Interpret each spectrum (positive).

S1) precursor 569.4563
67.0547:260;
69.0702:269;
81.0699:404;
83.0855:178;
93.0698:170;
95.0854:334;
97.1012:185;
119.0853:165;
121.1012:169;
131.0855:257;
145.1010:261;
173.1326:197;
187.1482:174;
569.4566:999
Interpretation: Ion formula probably C37H61O4+. RT 498 s.
Peaks:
  67.0547 = C5H7+
  69.0702 = C5H9+
  81.0699 = C6H9+
  83.0855 = C6H11+
  93.0698 = C7H9+
  95.0854 = C7H11+
  97.1012 = C7H13+
  119.0853 = C9H11+
  131.0855 = C10H11+
  145.1010 = C11H13+
  173.1326 = C13H17+
  187.1482 = C14H19+
  569.4566 = C37H61O4+ precursor

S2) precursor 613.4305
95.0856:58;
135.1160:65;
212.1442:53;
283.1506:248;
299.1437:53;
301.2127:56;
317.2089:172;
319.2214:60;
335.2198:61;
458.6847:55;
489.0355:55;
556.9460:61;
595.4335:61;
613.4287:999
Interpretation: Ion formula probably C32H62NaO9+. Another ion of the same compound would help confirm this. RT 504 s.
Peaks:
  95.0856 = C7H11+
  283.1506 = C13H24NaO5+
  335.2198 = C18H32NaO4+
  613.4287 = C32H62NaO9+ precursor

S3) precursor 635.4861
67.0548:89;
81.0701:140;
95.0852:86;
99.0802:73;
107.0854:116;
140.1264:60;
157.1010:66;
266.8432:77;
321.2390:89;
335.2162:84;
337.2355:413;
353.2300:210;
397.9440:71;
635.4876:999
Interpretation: Ion formula probably C36H68NaO7+. RT 505 s.
Peaks:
  67.0548 = C5H7+
  81.0701 = C6H9+
  95.0852 = C7H11+
  99.0802 = C6H11O+
  107.0854 = C8H11+
  157.1010 = C12H13+
  321.2390 = C18H34NaO3+
  337.2355 = C18H34NaO4+
  353.2300 = C18H34NaO5+
  635.4876 = C36H68NaO7+ precursor

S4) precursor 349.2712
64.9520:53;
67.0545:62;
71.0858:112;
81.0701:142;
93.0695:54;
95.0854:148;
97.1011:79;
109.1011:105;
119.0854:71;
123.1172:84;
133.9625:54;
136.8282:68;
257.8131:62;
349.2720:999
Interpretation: Ion C20H38NaO3+, likely [M+Na]+ of C20H38O3; structure open. Another ion of the same compound would help confirm this. RT 509 s.
Peaks:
  67.0545 = C5H7+
  71.0858 = C5H11+
  81.0701 = C6H9+
  93.0695 = C7H9+
  95.0854 = C7H11+
  97.1011 = C7H13+
  109.1011 = C8H13+
  119.0854 = C9H11+
  123.1172 = C9H15+
  349.2720 = C20H38NaO3+ precursor

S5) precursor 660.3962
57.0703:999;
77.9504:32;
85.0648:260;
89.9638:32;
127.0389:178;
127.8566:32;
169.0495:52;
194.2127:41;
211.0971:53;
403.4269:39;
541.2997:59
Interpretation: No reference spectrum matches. No confident formula. Small ions: 169.0495 C8H9O4+, 127.0389 C6H7O3+, 85.0648 C5H9O+, 57.0703 C4H9+. RT 515 s.

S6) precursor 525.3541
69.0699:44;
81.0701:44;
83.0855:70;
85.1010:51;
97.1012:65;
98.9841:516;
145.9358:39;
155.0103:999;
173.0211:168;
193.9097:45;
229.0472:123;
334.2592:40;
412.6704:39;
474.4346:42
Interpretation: A weak lead: LPG O-20:1, C26H53O8P, [M+H]+. RT 517 s.
Peaks:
  69.0699 = C5H9+
  81.0701 = C6H9+
  83.0855 = C6H11+
  85.1010 = C6H13+
  97.1012 = C7H13+
  98.9841 = H4O4P+
  155.0103 = C3H8O5P+
  173.0211 = C3H10O6P+
  229.0472 = C6H14O7P+

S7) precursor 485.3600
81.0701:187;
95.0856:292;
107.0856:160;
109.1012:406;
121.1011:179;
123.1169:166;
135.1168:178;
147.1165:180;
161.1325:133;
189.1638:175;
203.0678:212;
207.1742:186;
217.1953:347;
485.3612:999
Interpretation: Ion formula probably C29H50NaO4+. RT 520 s.
Peaks:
  81.0701 = C6H9+
  95.0856 = C7H11+
  107.0856 = C8H11+
  109.1012 = C8H13+
  123.1169 = C9H15+
  161.1325 = C12H17+
  189.1638 = C14H21+
  203.0678 = C10H12NaO3+
  207.1742 = C14H23O+
  217.1953 = C16H25+
  485.3612 = C29H50NaO4+ precursor

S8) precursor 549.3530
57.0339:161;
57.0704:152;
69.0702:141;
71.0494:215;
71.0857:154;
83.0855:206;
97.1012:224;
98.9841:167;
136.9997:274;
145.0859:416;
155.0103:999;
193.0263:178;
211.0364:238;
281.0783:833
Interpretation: Ion formula probably C28H54O8P+. Another ion of the same compound would help confirm this. RT 527 s.
Peaks:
  57.0339 = C3H5O+
  57.0704 = C4H9+
  69.0702 = C5H9+
  71.0494 = C4H7O+
  71.0857 = C5H11+
  83.0855 = C6H11+
  97.1012 = C7H13+
  98.9841 = H4O4P+
  136.9997 = C3H6O4P+
  145.0859 = C7H13O3+
  155.0103 = C3H8O5P+
  193.0263 = C6H10O5P+
  211.0364 = C6H12O6P+
  281.0783 = C10H18O7P+

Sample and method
Source given for the study: environmental samples
MS platform: Q Exactive
This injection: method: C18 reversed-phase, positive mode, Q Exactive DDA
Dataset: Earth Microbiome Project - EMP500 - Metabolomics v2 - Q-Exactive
